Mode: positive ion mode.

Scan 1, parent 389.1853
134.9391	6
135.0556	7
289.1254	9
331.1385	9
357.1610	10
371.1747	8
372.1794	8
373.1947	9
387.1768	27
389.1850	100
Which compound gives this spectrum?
Best ion formula, uncertain: C24H25N2O3+. Possibly formed in the source. Eluted at 0.5 min.

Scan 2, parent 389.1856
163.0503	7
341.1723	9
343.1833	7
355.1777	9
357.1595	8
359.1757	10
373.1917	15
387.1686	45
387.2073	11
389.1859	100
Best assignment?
Mass differences fit CH4O to 357.1595. Formula candidates: C15H35O7P2+ (44% of fragment height). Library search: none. Eluted at 1.2 min.

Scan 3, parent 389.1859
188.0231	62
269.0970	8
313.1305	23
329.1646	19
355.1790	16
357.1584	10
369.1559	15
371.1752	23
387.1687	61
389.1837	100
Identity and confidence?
Mass differences fit H2O to 371.1752, CH4O to 357.1584, C2H4O2 to 329.1646. Formula: undetermined. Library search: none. Eluted at 2.0 min.

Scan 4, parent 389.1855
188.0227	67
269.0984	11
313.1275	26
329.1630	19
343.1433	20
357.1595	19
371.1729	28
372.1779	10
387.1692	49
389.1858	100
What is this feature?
Mass differences fit CH4O to 357.1595, C2H6O to 343.1433, C2H4O2 to 329.1630. Formula: undetermined. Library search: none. Eluted at 2.0 min.

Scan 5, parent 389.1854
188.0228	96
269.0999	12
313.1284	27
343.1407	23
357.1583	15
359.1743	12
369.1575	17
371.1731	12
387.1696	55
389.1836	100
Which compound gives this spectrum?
Mass differences fit H2O to 371.1731, CH2O to 359.1743, CH4O to 357.1583. Formula: undetermined. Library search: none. Eluted at 2.2 min.

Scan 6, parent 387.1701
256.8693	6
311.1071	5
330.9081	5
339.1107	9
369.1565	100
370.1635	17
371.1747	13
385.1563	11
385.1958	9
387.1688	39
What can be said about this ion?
Formula candidates: C15H31O9S+ (40% of fragment height); C17H28N2O6P+ (37% of fragment height). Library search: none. Eluted at 2.4 min.

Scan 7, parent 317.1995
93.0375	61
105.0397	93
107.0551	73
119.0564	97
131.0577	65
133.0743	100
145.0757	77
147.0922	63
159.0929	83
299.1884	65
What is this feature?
Mass differences fit H2O to 299.1884. Fragments with one fitting formula: 147.0922 C9H11N2+, 145.0757 C9H9N2+. Formula: undetermined. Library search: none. Eluted at 2.7 min.

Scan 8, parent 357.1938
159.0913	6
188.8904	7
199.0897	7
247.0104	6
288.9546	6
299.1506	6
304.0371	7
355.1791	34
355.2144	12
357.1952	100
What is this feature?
Fragments with one fitting formula: 159.0913 C10H11N2+. Often a marker: 159.0913 (tryptophan immonium); isomers are possible. Formula: undetermined. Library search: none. Eluted at 2.8 min.

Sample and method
Instrument: maXis
Extract: dichloromethane-methanol (1:1)
Run type: standard
Method: C18 reverse phase, ESI positive, maXis
Data set: Sarcophyton coral samples from Palau
MassIVE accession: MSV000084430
